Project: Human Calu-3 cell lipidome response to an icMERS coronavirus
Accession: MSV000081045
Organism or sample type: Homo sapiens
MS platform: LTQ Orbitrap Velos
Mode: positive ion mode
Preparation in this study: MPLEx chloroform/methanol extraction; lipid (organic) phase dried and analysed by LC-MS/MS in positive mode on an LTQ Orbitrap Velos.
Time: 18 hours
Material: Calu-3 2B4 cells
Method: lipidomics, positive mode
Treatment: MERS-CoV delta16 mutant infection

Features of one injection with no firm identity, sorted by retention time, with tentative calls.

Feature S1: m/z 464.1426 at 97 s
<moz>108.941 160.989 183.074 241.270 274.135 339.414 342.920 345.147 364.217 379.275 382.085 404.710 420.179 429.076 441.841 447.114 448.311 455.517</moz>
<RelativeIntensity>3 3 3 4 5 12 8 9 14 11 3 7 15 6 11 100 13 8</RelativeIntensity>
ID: Formula: undetermined. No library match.

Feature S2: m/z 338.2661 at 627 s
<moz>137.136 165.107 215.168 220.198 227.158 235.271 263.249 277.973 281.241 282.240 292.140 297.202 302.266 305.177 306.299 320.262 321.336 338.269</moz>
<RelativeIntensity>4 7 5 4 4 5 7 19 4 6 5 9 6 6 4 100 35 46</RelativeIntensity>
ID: Tentative composition C18H37NNaO3+. This ion alone may not settle the call. Much of the strong signal is not assigned to this ion.

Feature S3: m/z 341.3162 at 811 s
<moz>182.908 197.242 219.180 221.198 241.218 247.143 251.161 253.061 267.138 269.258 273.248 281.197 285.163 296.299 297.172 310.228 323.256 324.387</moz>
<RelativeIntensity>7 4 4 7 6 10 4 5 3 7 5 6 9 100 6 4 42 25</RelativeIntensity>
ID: Tentative composition C20H41N2O2+. A better scan would help confirm this. Much of the strong signal is not assigned to this ion.
